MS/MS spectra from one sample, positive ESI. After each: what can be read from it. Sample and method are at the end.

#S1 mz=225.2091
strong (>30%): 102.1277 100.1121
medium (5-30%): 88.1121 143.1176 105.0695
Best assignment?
No formula scored well. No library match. The spectrum may be mixed. It comes off at 17.4 min. CE 21.

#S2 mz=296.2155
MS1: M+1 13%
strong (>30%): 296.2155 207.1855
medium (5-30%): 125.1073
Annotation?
Formula candidates: C16H30N3S+ (76% of fragment height). Top candidate: [M+H]+ of C16H29N3S. Assuming C16H30N3S+: peaks explained: 207.1855 C13H23N2+, 125.1073 C7H13N2+. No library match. It comes off at 17.4 min. CE 21.

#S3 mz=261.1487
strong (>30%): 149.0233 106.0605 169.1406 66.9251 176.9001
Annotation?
Best ion formula, uncertain: C16H21O3+. It comes off at 17.3 min. CE 21.

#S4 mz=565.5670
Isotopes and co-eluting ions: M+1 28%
strong (>30%): 565.5665 [C36H73N2O2+ (precursor)] 282.2791 [C18H36NO+]
medium (5-30%): 310.3104 [C20H40NO+] 299.3056 [C18H39N2O+] 327.3375 [C20H43N2O+] 281.2955 [C18H37N2+] 309.3261 [C20H41N2+]
weak (<5%): 73.9282
Which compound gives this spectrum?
Likely N-[2-(hexadecanoylamino)ethyl]octadecanamide, CCCCCCCCCCCCCCCCCC(=O)NCCNC(=O)CCCCCCCCCCCCCCC or a close isomer (C36H72N2O2, [M+H]+). Class: Fatty Acyls. (p = 0.73). It comes off at 17.3 min. CE 21.
Candidates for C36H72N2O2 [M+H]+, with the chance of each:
  N-[2-(hexadecanoylamino)ethyl]octadecanamide, CCCCCCCCCCCCCCCCCC(=O)NCCNC(=O)CCCCCCCCCCCCCCC (0.73)
  none of these (0.27)

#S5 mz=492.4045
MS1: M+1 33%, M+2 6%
strong (>30%): 102.1277
medium (5-30%): 492.4047 [C30H54NO4+ (precursor)]
weak (<5%): 85.1013 [C6H13+]
What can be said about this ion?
Best ion formula, uncertain: C30H54NO4+. This scan alone may not settle the call. (p = 0.80). It comes off at 17.3 min. CE 21.

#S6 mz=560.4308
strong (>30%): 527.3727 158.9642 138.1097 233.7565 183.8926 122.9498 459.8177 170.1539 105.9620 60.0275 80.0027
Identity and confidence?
Best ion formula, uncertain: C34H58NO5+. This scan alone may not settle the call. Much of the strong signal is not assigned to this ion. It comes off at 17.3 min. CE 21.

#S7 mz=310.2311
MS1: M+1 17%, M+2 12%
strong (>30%): 310.2311 [C17H32N3S+ (precursor)] 207.1854 [C13H23N2+]
medium (5-30%): 125.1072 [C7H13N2+]
weak (<5%): 83.0856 [C6H11+] 104.0528 157.2069 60.9065 176.9123 86.0696
Best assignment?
Best ion formula, uncertain: C17H32N3S+. (p = 0.72). It comes off at 17.4 min. CE 21.

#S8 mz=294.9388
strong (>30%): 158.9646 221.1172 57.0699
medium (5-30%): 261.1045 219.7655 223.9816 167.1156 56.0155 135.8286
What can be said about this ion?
Likely salt cluster ion: C4O4F6Na3+. This scan alone may not settle the call. (p = 0.93). It comes off at 17.4 min. CE 21.

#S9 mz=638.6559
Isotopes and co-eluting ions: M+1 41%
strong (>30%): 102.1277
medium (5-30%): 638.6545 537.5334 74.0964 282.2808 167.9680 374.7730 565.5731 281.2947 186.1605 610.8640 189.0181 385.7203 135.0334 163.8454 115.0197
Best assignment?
Formula candidates: C40H84N3O2+ (39% of fragment height). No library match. It comes off at 17.4 min. CE 21.

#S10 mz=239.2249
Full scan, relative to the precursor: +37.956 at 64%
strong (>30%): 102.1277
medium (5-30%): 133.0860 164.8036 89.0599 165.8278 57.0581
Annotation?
No formula scored well. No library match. It comes off at 17.4 min. CE 21.

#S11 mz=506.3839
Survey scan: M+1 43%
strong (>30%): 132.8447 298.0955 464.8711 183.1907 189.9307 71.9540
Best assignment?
Best ion formula, uncertain: C30H52NO5+. This scan alone may not settle the call. Much of the strong signal is not assigned to this ion. It comes off at 17.4 min. CE 21.

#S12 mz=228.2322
strong (>30%): 228.2321 [C14H30NO+ (precursor)]
medium (5-30%): 168.1747 [C11H22N+]
weak (<5%): 202.0898 126.1003 111.8411 69.8832
Annotation?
Best ion formula, uncertain: C14H30NO+. (p = 0.89). It comes off at 17.4 min. CE 21.

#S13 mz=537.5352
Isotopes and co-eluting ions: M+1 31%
strong (>30%): 537.5350 [C34H69N2O2+ (precursor)] 282.2790 [C18H36NO+] 299.3058 [C18H39N2O+]
medium (5-30%): 281.2950 [C18H37N2+]
weak (<5%): 299.2846 198.8756 406.7801 131.9207 134.8559 93.9264
What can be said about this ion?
Likely N-[2-(hexadecanoylamino)ethyl]hexadecanamide, CCCCCCCCCCCCCCCC(=O)NCCNC(=O)CCCCCCCCCCCCCCC or a close isomer (C34H68N2O2, [M+H]+). Class: Fatty Acyls. (p = 0.71). It comes off at 17.4 min. CE 21.
Candidates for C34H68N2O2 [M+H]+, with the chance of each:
  N-[2-(hexadecanoylamino)ethyl]hexadecanamide, CCCCCCCCCCCCCCCC(=O)NCCNC(=O)CCCCCCCCCCCCCCC (0.71)
  2-hexyl-N-[2-(2-hexyldecanoylamino)ethyl]decanamide, CCCCCCCCC(CCCCCC)C(=O)NCCNC(=O)C(CCCCCC)CCCCCCCC (0.04)
  none of these (0.25)

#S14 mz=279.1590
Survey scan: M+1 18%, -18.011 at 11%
strong (>30%): 149.0233 [C8H5O3+] 167.0339 [C8H7O4+]
medium (5-30%): 71.0855 [C5H11+] 57.0699 [C4H9+] 279.1585 [C16H23O4+ (precursor)]
Identity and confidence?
Tentatively MEHP, CCCCC(CC)COC(=O)c1ccccc1C(=O)O (C16H22O4, [M+H]+). Class: Benzene and substituted derivatives. (p = 0.67). It comes off at 17.3 min. CE 21.
Candidates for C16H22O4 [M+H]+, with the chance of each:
  MEHP, CCCCC(CC)COC(=O)c1ccccc1C(=O)O (0.67)
  Octyl hydrogen phthalate, CCCCCCCCOC(=O)c1ccccc1C(=O)O (0.04)
  none of these (0.29)

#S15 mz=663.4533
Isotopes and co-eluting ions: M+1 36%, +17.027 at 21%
strong (>30%): 663.4530 [C42H64O4P+ (precursor)] 551.3279 [C34H48O4P+] 495.2653 [C30H40O4P+] 607.3907 [C38H56O4P+]
medium (5-30%): 439.2029 [C26H32O4P+]
weak (<5%): 608.3942 496.2672 552.3307
What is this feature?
Likely Tris(2,4-di-tert-butylphenyl)phosphate, CC(C)(C)c1ccc(OP(=O)(Oc2ccc(C(C)(C)C)cc2C(C)(C)C)Oc2ccc(C(C)(C)C)cc2C(C)(C)C)c(C(C)(C)C)c1 (C42H63O4P, [M+H]+). Class: Organic phosphoric acids and derivatives. (p = 0.81). It comes off at 17.4 min. CE 21.
Candidates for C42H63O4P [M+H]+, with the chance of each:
  Tris(2,4-di-tert-butylphenyl)phosphate, CC(C)(C)c1ccc(OP(=O)(Oc2ccc(C(C)(C)C)cc2C(C)(C)C)Oc2ccc(C(C)(C)C)cc2C(C)(C)C)c(C(C)(C)C)c1 (0.81)
  none of these (0.19)

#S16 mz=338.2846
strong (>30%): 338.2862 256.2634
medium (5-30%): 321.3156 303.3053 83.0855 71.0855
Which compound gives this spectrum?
No formula scored well. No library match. The spectrum may be mixed. It comes off at 17.3 min. CE 21.

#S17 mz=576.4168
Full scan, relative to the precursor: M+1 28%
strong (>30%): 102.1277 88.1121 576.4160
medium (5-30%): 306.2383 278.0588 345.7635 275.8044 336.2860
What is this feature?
No formula scored well. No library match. It comes off at 17.4 min. CE 21.

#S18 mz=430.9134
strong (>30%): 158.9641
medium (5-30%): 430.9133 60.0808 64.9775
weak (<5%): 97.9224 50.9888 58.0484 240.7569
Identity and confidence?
Likely inorganic or metal-containing ion. This scan alone may not settle the call. (p = 0.78) The spectrum may be mixed. It comes off at 17.3 min. CE 21.

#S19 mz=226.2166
strong (>30%): 226.2166 [C14H28NO+ (precursor)]
medium (5-30%): 126.1278 [C8H16N+] 166.1592 [C11H20N+]
weak (<5%): 86.0965 [C5H12N+] 100.1122 [C6H14N+] 103.1310 64.0753 62.9912 154.1591 [C10H20N+] 53.9047 145.0733 157.9174 70.9458 70.0023
Which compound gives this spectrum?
Best ion formula, uncertain: C14H28NO+. (p = 0.86). It comes off at 17.4 min. CE 21.

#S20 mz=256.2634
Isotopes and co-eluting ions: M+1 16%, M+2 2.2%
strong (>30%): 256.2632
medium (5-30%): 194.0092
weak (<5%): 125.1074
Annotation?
Composition C16H34NO+; not identified further. Possibly formed in the source. It comes off at 17.3 min. CE 21.

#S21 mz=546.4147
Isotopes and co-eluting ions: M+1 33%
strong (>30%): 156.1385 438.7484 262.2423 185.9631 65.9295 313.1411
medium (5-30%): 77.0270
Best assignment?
Best ion formula, uncertain: C33H56NO5+. This scan alone may not settle the call. It comes off at 17.4 min. CE 21.

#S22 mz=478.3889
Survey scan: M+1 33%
strong (>30%): 88.1121 [C5H14N+]
weak (<5%): 478.3872 [C29H52NO4+ (precursor)] 71.0857 [C5H11+] 356.2074 394.0193 74.0067 337.0833
Annotation?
Best ion formula, uncertain: C29H52NO4+. Class: Steroids and steroid derivatives. (p = 0.84). It comes off at 17.4 min. CE 21.

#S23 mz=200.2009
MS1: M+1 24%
strong (>30%): 200.2009 [C12H26NO+ (precursor)] 140.1433 [C9H18N+]
weak (<5%): 168.1748
What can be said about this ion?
Ion C12H26NO+, likely [M+H]+ of C12H25NO; structure open. (p = 0.76). It comes off at 17.3 min. CE 21.

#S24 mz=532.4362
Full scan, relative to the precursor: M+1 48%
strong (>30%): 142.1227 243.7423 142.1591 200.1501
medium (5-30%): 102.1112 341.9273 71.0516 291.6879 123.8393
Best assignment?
Best ion formula, uncertain: C33H58NO4+. This scan alone may not settle the call. Much of the strong signal is not assigned to this ion. It comes off at 17.4 min. CE 21.

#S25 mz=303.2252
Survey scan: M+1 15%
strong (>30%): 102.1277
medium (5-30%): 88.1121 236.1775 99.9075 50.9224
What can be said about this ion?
No formula scored well. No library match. It comes off at 17.4 min. CE 21.

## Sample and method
Species: Homo sapiens; human cytomegalovirus
Mass spectrometer: Thermo Orbitrap Exploris 240
Preparation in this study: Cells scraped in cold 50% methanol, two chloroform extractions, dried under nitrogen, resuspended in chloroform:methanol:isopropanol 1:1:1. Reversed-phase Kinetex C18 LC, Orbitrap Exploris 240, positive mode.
Material: cultured primary fibroblast cells
Strain: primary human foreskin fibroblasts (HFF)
Method: positive mode, reversed phase C18
Time: 72 hours post infection
Treatment: HCMV infection with vehicle (water)
Dataset: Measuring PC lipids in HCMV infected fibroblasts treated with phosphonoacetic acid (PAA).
